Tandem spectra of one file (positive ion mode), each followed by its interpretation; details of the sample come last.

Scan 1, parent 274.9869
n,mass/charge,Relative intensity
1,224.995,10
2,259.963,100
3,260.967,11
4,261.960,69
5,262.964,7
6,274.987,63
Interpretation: Reads as inorganic or metal-containing ion. (p = 0.65). tR 5.7 min.

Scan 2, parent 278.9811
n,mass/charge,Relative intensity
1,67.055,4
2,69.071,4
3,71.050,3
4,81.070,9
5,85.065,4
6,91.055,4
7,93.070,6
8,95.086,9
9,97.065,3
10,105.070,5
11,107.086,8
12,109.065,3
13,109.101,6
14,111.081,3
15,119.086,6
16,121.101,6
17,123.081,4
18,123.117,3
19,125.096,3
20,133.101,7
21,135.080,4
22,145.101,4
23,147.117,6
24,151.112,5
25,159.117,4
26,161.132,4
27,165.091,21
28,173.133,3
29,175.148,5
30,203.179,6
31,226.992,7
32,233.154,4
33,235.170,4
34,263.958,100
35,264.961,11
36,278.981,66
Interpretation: Unknown. tR 5.7 min.

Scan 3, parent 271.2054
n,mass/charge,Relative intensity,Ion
1,69.071,11,C5H9+
2,81.070,14,C6H9+
3,93.070,13,C7H9+
4,95.086,21,C7H11+
5,105.070,18,C8H9+
6,107.086,17,C8H11+
7,109.101,32,C8H13+
8,119.086,15,C9H11+
9,121.101,17,
10,131.086,21,
11,133.101,17,
12,137.096,26,C9H13O+
13,145.101,23,
14,147.080,28,C10H11O+
15,147.117,25,
16,149.096,56,C10H13O+
17,157.101,11,C12H13+
18,159.117,15,
19,163.112,15,C11H15O+
20,169.101,13,C13H13+
21,171.117,37,C13H15+
22,173.132,20,C13H17+ (loss of C6H10O)
23,175.112,12,C12H15O+ (loss of C7H12)
24,185.132,25,C14H17+ (loss of C5H10O)
25,187.148,25,C14H19+ (loss of C5H8O)
26,189.127,44,C13H17O+ (loss of C6H10)
27,197.132,18,C15H17+ (loss of C4H10O)
28,199.148,11,C15H19+ (loss of C4H8O)
29,201.127,35,C14H17O+ (loss of C5H10)
30,211.087,11,
31,215.143,12,C15H19O+ (loss of C4H8)
32,229.158,30,C16H21O+ (loss of C3H6)
33,243.211,12,C18H27+ (loss of CO)
34,253.195,15,C19H25+ (loss of H2O)
35,259.964,100,
36,271.207,38,C19H27O+ precursor
Interpretation: Ion formula C19H27O+; adduct and structure open. (p = 1.00). tR 5.7 min.

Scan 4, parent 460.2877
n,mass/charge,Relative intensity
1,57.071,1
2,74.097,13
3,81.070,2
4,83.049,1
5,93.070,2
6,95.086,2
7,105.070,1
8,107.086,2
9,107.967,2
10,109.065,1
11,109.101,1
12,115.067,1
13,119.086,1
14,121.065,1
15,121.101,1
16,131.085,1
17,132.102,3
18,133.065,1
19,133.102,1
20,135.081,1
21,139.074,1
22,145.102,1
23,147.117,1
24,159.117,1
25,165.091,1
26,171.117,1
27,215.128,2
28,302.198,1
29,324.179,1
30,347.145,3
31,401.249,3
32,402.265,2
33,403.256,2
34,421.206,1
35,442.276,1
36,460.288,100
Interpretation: Small ions: 171.117 C13H15+, 135.081 C9H11O+, 132.102 C6H14NO2+, 121.065 C8H9O+, 119.086 C9H11+, 109.101 C8H13+, 109.065 C7H9O+, 107.086 C8H11+, 105.070 C8H9+, 95.086 C7H11+, 93.070 C7H9+, 83.049 C5H7O+, 81.070 C6H9+, 74.097 C4H12N+. tR 5.7 min.

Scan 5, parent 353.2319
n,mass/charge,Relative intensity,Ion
1,71.050,10,C4H7O+
2,74.097,82,
3,81.070,16,C6H9+
4,93.070,13,C7H9+
5,95.086,22,C7H11+
6,105.070,12,C8H9+
7,107.086,16,C8H11+
8,109.101,20,C8H13+
9,119.086,17,C9H11+
10,121.101,28,
11,123.117,11,C9H15+
12,131.085,12,
13,133.101,12,
14,135.117,17,C10H15+
15,137.096,21,C9H13O+
16,138.100,15,
17,145.101,12,
18,147.117,21,
19,148.120,13,
20,149.096,90,C10H13O+
21,150.100,22,
22,151.112,12,C10H15O+
23,159.117,13,
24,161.133,15,C12H17+
25,163.112,14,C11H15O+
26,167.106,11,C10H15O2+
27,189.127,13,C13H17O+
28,201.164,18,C15H21+
29,253.194,10,
30,254.199,26,
31,271.205,42,C19H27O+ (loss of CH6O4)
32,272.209,100,
33,273.214,11,
34,289.215,12,
35,300.204,16,
36,335.222,32,C20H31O4+ (loss of H2O)
Interpretation: C20H33O5+; most likely C20H32O5 as [M+H]+. No structure assigned. (p = 0.98). tR 5.7 min.

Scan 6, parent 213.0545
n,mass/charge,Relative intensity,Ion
1,57.071,21,
2,58.066,2,
3,69.070,2,
4,76.076,2,
5,81.070,3,
6,85.065,6,
7,93.070,4,
8,95.086,4,
9,105.070,2,
10,107.086,2,
11,109.101,3,
12,119.085,2,
13,131.085,3,
14,139.075,3,
15,141.070,42,C11H9+ (loss of C2O3)
16,142.073,5,
17,143.086,3,
18,145.101,4,
19,149.132,2,
20,157.101,4,
21,159.080,3,
22,159.117,3,
23,167.143,3,
24,169.065,54,C12H9O+ (loss of CO2)
25,169.099,2,
26,170.068,8,
27,171.117,3,
28,173.096,5,
29,174.090,2,
30,185.132,2,
31,187.112,2,
32,187.148,3,
33,195.138,3,
34,197.132,2,
35,198.104,2,
36,213.054,100,C13H9O3+ precursor
Interpretation: [M+H]+ of C13H8O3; best candidate, uncertain: urolithin B, O=c1oc2cc(O)ccc2c2ccccc12. (p = 0.57). tR 5.8 min.
Chance of each structure for C13H8O3 [M+H]+: urolithin B, O=c1oc2cc(O)ccc2c2ccccc12: 0.57; benzo[d][1,2]benzodioxepin-7-one, O=C1OOc2ccccc2-c2ccccc21: 0.05; 4-methylindeno[1,2-b]pyran-2,5-dione, Cc1cc(=O)oc2c1C(=O)c1ccccc1-2: 0.03; not listed: 0.35

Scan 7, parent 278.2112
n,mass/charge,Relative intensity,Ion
1,60.045,82,C2H6NO+
2,67.055,9,C5H7+
3,69.070,10,C5H9+
4,71.050,9,C4H7O+
5,81.070,20,C6H9+
6,91.055,10,C7H7+
7,93.070,51,C7H9+
8,95.086,25,C7H11+
9,99.044,8,C5H7O2+
10,105.070,19,C8H9+
11,107.086,23,C8H11+
12,109.101,44,C8H13+
13,110.097,23,C7H12N+
14,119.086,31,C9H11+
15,121.101,27,
16,125.096,13,C8H13O+
17,131.086,9,
18,133.101,36,
19,145.101,39,
20,149.060,9,C9H9O2+
21,159.117,43,
22,161.132,63,C12H17+
23,162.136,9,
24,173.132,10,C13H17+
25,175.148,26,C13H19+
26,177.164,62,C13H21+
27,178.168,9,
28,201.164,47,C15H21+ (loss of C2H7NO2)
29,202.167,10,
30,219.174,36,C15H23O+ (loss of C2H5NO)
31,220.177,8,
32,232.141,8,
33,236.201,100,C15H26NO+ (loss of C2H2O)
34,237.204,19,
35,247.086,17,
36,278.212,14,C17H28NO2+ precursor
Interpretation: C17H28NO2+; most likely C17H27NO2 as [M+H]+. No structure assigned. (p = 0.83). tR 5.8 min.

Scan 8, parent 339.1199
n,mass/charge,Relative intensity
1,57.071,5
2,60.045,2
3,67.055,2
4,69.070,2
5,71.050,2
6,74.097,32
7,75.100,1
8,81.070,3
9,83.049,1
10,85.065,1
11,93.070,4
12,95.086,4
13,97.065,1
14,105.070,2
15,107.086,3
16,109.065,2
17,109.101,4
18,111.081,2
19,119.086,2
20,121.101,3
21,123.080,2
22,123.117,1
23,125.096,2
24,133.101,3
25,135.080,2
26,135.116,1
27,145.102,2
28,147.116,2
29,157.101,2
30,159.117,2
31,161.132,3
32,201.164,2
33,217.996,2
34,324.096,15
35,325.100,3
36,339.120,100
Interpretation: Small ions: 161.132 C12H17+, 157.101 C12H13+, 119.086 C9H11+, 109.101 C8H13+, 109.065 C7H9O+, 107.086 C8H11+, 105.070 C8H9+, 95.086 C7H11+, 93.070 C7H9+, 81.070 C6H9+, 74.097 C4H12N+, 69.070 C5H9+, 67.055 C5H7+, 60.045 C2H6NO+. tR 5.8 min.

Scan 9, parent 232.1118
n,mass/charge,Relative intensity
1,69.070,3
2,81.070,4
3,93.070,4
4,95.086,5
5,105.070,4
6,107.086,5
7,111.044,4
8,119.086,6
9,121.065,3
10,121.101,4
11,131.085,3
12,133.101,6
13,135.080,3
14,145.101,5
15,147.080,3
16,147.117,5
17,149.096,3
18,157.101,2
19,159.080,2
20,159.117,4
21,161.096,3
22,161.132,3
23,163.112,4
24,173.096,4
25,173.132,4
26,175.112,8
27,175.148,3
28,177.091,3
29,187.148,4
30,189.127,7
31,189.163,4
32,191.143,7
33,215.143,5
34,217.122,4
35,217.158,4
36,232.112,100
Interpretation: Small ions: 111.044 C6H7O2+, 107.086 C8H11+, 105.070 C8H9+, 95.086 C7H11+, 93.070 C7H9+, 81.070 C6H9+, 69.070 C5H9+. tR 5.8 min.

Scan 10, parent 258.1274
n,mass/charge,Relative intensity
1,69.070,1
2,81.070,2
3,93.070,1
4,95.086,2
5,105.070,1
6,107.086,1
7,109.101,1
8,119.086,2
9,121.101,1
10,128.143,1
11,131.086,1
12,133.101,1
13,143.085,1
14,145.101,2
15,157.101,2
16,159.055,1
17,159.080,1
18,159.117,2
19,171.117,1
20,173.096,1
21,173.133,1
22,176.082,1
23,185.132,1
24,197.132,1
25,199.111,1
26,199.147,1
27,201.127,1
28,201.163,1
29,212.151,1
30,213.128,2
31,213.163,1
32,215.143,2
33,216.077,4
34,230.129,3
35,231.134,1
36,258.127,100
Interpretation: Small ions: 128.143 C8H18N+, 119.086 C9H11+, 109.101 C8H13+, 107.086 C8H11+, 105.070 C8H9+, 95.086 C7H11+, 93.070 C7H9+, 81.070 C6H9+, 69.070 C5H9+. tR 5.8 min.

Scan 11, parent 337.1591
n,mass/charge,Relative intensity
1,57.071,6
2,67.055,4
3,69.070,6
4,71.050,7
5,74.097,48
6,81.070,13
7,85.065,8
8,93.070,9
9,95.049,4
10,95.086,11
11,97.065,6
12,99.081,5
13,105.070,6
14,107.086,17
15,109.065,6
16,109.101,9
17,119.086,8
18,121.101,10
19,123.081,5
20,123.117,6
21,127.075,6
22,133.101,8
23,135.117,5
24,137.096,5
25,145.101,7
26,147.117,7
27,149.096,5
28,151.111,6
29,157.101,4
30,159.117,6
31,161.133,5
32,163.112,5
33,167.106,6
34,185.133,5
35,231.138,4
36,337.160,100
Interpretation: Small ions: 163.112 C11H15O+, 161.133 C12H17+, 149.096 C10H13O+, 137.096 C9H13O+, 135.117 C10H15+, 127.075 C7H11O2+, 123.117 C9H15+, 123.081 C8H11O+, 119.086 C9H11+, 109.101 C8H13+, 109.065 C7H9O+, 107.086 C8H11+, 105.070 C8H9+, 99.081 C6H11O+, 97.065 C6H9O+, 95.086 C7H11+, 95.049 C6H7O+, 93.070 C7H9+, 85.065 C5H9O+, 81.070 C6H9+, 74.097 C4H12N+, 71.050 C4H7O+, 69.070 C5H9+, 67.055 C5H7+. tR 5.8 min.

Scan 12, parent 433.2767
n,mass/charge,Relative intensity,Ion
1,57.070,2,C4H9+
2,59.050,2,C3H7O+
3,69.070,1,C5H9+
4,74.097,17,
5,81.070,2,C6H9+
6,83.086,1,C6H11+
7,85.065,1,C5H9O+
8,93.070,2,C7H9+
9,95.049,1,C6H7O+
10,95.086,2,C7H11+
11,105.070,1,C8H9+
12,107.086,2,C8H11+
13,109.101,1,C8H13+
14,119.086,1,C9H11+
15,120.056,2,
16,121.102,2,
17,123.117,1,C9H15+
18,131.086,1,
19,132.102,2,
20,133.101,2,
21,135.117,1,C10H15+
22,140.068,1,
23,143.086,1,C11H11+
24,145.101,1,
25,147.117,1,
26,149.096,1,C10H13O+
27,157.101,1,C12H13+
28,159.117,1,
29,161.096,2,C11H13O+
30,171.117,1,C13H15+
31,213.164,3,C16H21+
32,215.089,4,C8H16NaO5+
33,271.206,1,
34,299.200,1,
35,317.211,2,
36,433.277,100,C20H42NaO8+ precursor
Interpretation: C20H42NaO8+; most likely C20H42O8 as [M+Na]+. No structure assigned. Class: Organooxygen compounds. This ion alone may not settle the call. (p = 0.92). tR 5.8 min.

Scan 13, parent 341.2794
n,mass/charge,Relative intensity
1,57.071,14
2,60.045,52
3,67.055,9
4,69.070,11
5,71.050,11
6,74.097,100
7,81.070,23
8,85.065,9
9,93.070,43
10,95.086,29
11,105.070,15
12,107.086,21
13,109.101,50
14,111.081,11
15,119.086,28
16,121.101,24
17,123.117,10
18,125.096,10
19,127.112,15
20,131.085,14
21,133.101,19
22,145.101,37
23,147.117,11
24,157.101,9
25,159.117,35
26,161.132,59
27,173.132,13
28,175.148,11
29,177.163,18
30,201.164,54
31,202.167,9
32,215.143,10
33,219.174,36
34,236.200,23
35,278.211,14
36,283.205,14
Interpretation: Small ions: 161.132 C12H17+, 127.112 C8H15O+, 125.096 C8H13O+, 123.117 C9H15+, 119.086 C9H11+, 111.081 C7H11O+, 109.101 C8H13+, 107.086 C8H11+, 105.070 C8H9+, 95.086 C7H11+, 93.070 C7H9+, 85.065 C5H9O+, 81.070 C6H9+, 74.097 C4H12N+, 71.050 C4H7O+, 69.070 C5H9+, 67.055 C5H7+. Tentative formulas, best first: C19H37N2O3+ 0.42. tR 5.8 min.

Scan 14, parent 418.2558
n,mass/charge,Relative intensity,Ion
1,57.070,9,C4H9+
2,60.045,3,
3,71.086,3,C5H11+
4,74.097,82,C4H12N+
5,75.100,3,
6,81.070,3,
7,93.070,3,
8,95.086,3,
9,107.085,3,
10,109.101,4,C8H13+
11,121.101,3,
12,122.081,3,
13,149.023,3,
14,359.220,8,C20H32NaO4+ (loss of C2H5NO)
15,360.218,3,
16,418.256,100,C22H37NNaO5+ precursor
Interpretation: Tentative composition C22H37NNaO5+. This ion alone may not settle the call. (p = 0.50). tR 5.9 min.

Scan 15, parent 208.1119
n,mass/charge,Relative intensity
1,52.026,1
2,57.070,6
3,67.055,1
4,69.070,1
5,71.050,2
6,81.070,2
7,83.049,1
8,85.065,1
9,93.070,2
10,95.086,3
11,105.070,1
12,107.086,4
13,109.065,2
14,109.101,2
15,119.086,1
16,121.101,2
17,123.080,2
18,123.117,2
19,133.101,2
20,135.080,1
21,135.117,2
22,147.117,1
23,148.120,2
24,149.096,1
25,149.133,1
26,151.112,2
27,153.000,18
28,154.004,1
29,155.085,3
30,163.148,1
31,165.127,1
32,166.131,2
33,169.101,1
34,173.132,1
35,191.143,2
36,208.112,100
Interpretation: Tentative composition C15H14N+. tR 5.9 min.

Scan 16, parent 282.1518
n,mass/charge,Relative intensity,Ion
1,57.071,23,C4H9+
2,67.055,8,C5H7+
3,69.070,8,C5H9+
4,81.070,11,C6H9+
5,85.065,6,C5H9O+
6,91.055,6,C7H7+
7,93.070,14,C7H9+
8,95.086,15,C7H11+
9,105.070,45,C8H9+
10,107.086,9,C8H11+
11,109.101,8,C8H13+
12,111.081,9,C7H11O+
13,119.086,12,C9H11+
14,121.101,6,
15,131.086,10,
16,133.101,8,
17,135.080,6,C9H11O+
18,139.075,37,C8H11O2+
19,143.085,6,C11H11+
20,145.101,14,
21,147.081,6,C10H11O+
22,153.000,100,C7H5O2S+
23,154.004,8,
24,157.101,7,C12H13+
25,159.117,9,
26,169.101,6,C13H13+
27,171.117,7,C13H15+
28,183.117,17,C14H15+ (loss of CH9NO2S)
29,187.112,6,C13H15O+ (loss of C2H9NOS)
30,195.117,7,C15H15+ (loss of H9NO2S)
31,197.133,8,C15H17+ (loss of H7NO2S)
32,201.127,15,C14H17O+ (loss of CH7NOS)
33,209.063,40,C11H13O2S+ (loss of C4H11N)
34,217.122,10,C14H17O2+ (loss of CH7NS)
35,225.127,6,
36,229.122,14,
Interpretation: Tentative composition C15H24NO2S+. (p = 0.59). tR 5.9 min.

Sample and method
Source given for the study: environmental samples
Mass spectrometer: Q Exactive HF
Preparation in this study: Soil extracts analysed by LC-MS/MS on a Q Exactive HF in positive mode.
Study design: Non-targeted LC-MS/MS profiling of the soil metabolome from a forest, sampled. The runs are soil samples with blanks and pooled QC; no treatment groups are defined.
Setting: forest
Material: forest soil
Method: positive mode LC-MS/MS, Q Exactive HF
Study: Tuebingen Forest Soil Meta-Metabolome
Repository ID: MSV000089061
